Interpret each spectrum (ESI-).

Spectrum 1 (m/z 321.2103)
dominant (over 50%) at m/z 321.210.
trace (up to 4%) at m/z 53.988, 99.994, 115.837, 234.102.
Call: Tentative composition C16H33O4S-. A better scan would help confirm this. tR 3.2 min. Energy setting: 21.5.

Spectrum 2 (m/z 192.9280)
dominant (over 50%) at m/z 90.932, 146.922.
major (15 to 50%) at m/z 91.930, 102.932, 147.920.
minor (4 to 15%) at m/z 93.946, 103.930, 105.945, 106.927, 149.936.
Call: Likely inorganic or metal-containing ion. tR 3.2 min. Energy setting: 21.5.

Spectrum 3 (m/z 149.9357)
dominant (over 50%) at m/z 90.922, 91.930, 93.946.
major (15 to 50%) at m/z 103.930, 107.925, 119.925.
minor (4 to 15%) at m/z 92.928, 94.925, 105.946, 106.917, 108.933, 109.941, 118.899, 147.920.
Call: Likely inorganic or metal-containing ion. tR 3.3 min. Energy setting: 21.5.

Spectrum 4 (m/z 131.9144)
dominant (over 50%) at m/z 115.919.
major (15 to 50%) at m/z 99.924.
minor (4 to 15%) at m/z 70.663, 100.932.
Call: Likely inorganic or metal-containing ion. A better scan would help confirm this. tR 3.3 min. Energy setting: 21.5.

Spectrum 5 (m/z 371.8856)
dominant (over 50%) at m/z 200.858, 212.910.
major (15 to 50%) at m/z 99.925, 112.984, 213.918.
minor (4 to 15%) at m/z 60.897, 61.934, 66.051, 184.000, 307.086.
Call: Likely inorganic or metal-containing ion. tR 3.3 min. Energy setting: 21.5.

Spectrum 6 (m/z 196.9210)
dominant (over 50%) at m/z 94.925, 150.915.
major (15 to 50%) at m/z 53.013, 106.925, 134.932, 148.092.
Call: Likely inorganic or metal-containing ion. A better scan would help confirm this. tR 3.3 min. Energy setting: 21.5.

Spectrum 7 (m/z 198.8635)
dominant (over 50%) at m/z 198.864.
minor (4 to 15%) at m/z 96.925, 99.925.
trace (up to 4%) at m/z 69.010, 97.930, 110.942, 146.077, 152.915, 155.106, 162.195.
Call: Likely inorganic or metal-containing ion. tR 3.3 min. Energy setting: 21.5.

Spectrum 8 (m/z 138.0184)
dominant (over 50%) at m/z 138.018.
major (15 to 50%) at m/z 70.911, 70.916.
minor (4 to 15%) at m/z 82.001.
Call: Likely inorganic or metal-containing ion. tR 3.3 min. Energy setting: 21.5.

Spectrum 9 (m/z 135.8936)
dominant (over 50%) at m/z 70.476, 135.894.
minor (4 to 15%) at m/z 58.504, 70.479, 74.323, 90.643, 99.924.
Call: Likely inorganic or metal-containing ion. A better scan would help confirm this. tR 3.3 min. Energy setting: 21.5.

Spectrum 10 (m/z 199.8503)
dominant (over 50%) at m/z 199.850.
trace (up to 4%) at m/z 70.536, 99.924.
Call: Likely inorganic or metal-containing ion. A better scan would help confirm this. tR 3.3 min. Energy setting: 21.5.

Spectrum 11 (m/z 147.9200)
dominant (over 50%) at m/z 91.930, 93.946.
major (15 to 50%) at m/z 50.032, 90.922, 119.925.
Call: Likely inorganic or metal-containing ion. tR 3.3 min. Energy setting: 21.5.

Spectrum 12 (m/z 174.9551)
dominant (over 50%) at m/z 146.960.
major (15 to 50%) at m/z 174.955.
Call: Likely inorganic or metal-containing ion. tR 3.4 min. Energy setting: 21.5.

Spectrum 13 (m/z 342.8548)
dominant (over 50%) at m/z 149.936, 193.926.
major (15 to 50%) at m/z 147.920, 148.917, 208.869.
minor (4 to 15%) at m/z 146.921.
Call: Likely inorganic or metal-containing ion. tR 3.4 min. Energy setting: 21.5.

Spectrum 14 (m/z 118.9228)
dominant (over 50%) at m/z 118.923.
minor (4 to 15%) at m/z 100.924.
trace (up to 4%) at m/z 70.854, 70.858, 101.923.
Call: Likely inorganic or metal-containing ion. A better scan would help confirm this. tR 3.4 min. Energy setting: 21.5.

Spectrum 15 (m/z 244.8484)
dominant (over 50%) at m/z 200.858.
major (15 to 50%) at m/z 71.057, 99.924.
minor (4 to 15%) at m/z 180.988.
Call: Likely inorganic or metal-containing ion. A better scan would help confirm this. tR 3.4 min. Energy setting: 21.5.

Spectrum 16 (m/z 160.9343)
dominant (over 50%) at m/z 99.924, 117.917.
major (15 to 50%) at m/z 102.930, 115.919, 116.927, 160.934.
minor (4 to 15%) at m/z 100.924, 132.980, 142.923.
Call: Likely inorganic or metal-containing ion. The spectrum may be mixed. tR 3.4 min. Energy setting: 21.5.

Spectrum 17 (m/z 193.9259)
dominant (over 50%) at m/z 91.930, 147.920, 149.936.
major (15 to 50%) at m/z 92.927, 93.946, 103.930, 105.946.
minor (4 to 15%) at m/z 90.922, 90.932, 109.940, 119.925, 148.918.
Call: Likely inorganic or metal-containing ion. tR 3.4 min. Energy setting: 21.5.

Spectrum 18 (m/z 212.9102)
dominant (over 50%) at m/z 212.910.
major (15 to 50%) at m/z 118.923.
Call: Likely inorganic or metal-containing ion. tR 3.4 min. Energy setting: 21.5.

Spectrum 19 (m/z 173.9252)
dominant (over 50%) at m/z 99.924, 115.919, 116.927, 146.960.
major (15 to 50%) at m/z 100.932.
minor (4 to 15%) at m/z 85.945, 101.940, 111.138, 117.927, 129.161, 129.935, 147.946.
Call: Likely inorganic or metal-containing ion. tR 3.4 min. Energy setting: 21.5.

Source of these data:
Sample origin: Solanum lycopersicum
Acquired on: Thermo Q Exactive Plus Orbitrap
Sample metadata: treatment: hypoxia (48 h waterlogging); extract: isopropanol/chloroform/methanol lipid extraction; method: C30 reversed phase, negative mode; material: roots; strain: Moneymaker
Study: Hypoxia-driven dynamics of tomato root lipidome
